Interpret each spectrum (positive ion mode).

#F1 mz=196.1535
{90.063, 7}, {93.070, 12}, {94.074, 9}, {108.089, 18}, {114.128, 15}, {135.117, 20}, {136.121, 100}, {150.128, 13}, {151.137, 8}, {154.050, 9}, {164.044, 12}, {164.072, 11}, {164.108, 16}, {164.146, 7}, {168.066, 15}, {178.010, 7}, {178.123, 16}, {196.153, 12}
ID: No confident match or formula. It comes off at 11.5 min.

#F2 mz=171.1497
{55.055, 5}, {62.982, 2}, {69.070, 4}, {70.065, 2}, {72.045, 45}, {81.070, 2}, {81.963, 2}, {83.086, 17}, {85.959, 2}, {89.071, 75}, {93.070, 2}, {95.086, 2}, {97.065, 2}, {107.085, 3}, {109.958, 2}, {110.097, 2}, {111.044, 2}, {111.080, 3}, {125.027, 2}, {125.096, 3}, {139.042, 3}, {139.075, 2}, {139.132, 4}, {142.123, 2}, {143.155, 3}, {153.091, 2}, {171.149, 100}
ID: [M+H]+ of C9H18N2O; best candidate, uncertain: 3-Cyclohexyl-1,1-dimethylurea, CN(C)C(=O)NC1CCCCC1. (p = 0.64). It comes off at 11.5 min.
Possible structures for C9H18N2O [M+H]+ (probability): 3-Cyclohexyl-1,1-dimethylurea, CN(C)C(=O)NC1CCCCC1 0.64 | other 0.36
Peaks: m/z 55.055 C4H7+ | m/z 69.070 C5H9+ | m/z 72.045 C3H6NO+ | m/z 83.086 C6H11+ | m/z 89.071 C3H9N2O+ | m/z 111.080 C7H11O+ | m/z 171.149 precursor

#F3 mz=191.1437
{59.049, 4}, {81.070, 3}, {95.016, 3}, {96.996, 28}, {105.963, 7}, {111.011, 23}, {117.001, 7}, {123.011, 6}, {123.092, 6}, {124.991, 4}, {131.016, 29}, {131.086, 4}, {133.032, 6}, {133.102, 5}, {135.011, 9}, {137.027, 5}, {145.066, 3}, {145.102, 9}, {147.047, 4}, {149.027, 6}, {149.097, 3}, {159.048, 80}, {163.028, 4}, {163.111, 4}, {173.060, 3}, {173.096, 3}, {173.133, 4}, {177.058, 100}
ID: Ion formula probably C13H19O+. Much of the strong signal is not assigned to this ion. It comes off at 11.5 min.

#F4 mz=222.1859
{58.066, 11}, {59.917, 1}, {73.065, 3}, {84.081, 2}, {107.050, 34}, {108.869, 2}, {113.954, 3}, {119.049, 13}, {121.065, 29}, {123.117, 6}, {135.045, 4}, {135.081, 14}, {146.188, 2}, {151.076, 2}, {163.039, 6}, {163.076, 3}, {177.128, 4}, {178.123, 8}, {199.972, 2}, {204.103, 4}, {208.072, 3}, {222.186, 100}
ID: [M+H]+ of C14H23NO, probably Tapentadol, CCC(c1cccc(O)c1)C(C)CN(C)C. Likely class: Benzene and substituted derivatives. (p = 0.84). It comes off at 11.5 min.
Possible structures for C14H23NO [M+H]+ (probability): Tapentadol, CCC(c1cccc(O)c1)C(C)CN(C)C 0.84 | other 0.16
Peaks: m/z 58.066 C3H8N+ dimethyliminium | m/z 73.065 C4H9O+ | m/z 84.081 C5H10N+ | m/z 107.050 C7H7O+ | m/z 119.049 C8H7O+ | m/z 121.065 C8H9O+ | m/z 123.117 C9H15+ | m/z 135.081 C9H11O+ | m/z 177.128 C12H17O+ | m/z 178.123 C11H16NO+ | m/z 222.186 precursor

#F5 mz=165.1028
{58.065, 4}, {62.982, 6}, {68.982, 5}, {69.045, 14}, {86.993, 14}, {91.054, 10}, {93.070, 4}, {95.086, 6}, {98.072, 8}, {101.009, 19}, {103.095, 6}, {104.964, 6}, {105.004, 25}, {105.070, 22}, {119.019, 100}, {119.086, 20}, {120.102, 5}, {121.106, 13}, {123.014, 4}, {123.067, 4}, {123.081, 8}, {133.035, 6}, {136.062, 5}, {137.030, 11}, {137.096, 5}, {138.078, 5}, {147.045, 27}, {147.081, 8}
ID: The ion is C9H13N2O+. This scan alone may not settle the call. It comes off at 11.5 min.

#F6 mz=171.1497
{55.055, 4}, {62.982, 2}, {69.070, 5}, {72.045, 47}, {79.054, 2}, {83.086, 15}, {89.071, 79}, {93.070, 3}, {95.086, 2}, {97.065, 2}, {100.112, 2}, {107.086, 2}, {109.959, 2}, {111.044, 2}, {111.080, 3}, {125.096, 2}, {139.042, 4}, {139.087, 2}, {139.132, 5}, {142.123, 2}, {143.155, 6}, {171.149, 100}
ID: [M+H]+ of C9H18N2O; best candidate, uncertain: 3-Cyclohexyl-1,1-dimethylurea, CN(C)C(=O)NC1CCCCC1. (p = 0.64). It comes off at 11.5 min.
Possible structures for C9H18N2O [M+H]+ (probability): 3-Cyclohexyl-1,1-dimethylurea, CN(C)C(=O)NC1CCCCC1 0.64 | other 0.36
Peaks: m/z 55.055 C4H7+ | m/z 69.070 C5H9+ | m/z 72.045 C3H6NO+ | m/z 83.086 C6H11+ | m/z 89.071 C3H9N2O+ | m/z 111.080 C7H11O+ | m/z 143.155 C8H19N2+ | m/z 171.149 precursor

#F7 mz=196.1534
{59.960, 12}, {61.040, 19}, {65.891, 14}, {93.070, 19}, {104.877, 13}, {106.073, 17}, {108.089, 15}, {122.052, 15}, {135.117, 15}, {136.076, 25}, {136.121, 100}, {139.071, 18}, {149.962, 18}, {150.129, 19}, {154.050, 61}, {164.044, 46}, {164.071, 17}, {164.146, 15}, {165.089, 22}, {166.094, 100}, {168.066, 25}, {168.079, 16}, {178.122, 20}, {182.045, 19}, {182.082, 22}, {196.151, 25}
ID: Unassigned. It comes off at 11.5 min.

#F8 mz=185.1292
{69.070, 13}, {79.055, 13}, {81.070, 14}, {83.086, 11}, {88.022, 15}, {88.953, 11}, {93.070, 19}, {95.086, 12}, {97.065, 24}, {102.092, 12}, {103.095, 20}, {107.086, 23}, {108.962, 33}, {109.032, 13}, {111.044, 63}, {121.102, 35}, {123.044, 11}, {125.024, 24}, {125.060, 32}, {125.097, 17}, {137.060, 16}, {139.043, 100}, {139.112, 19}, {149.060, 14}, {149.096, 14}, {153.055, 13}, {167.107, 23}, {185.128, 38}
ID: Ion formula probably C9H17N2O2+. This scan alone may not settle the call. It comes off at 11.5 min.

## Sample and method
MS platform: Q Exactive
Preparation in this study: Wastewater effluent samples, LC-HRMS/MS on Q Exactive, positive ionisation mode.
Material: wastewater effluent
Method: positive mode LC-MS/MS Q Exactive
Dataset: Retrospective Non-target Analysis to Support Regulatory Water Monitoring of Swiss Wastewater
Tags: wastewater, wastewater effluent
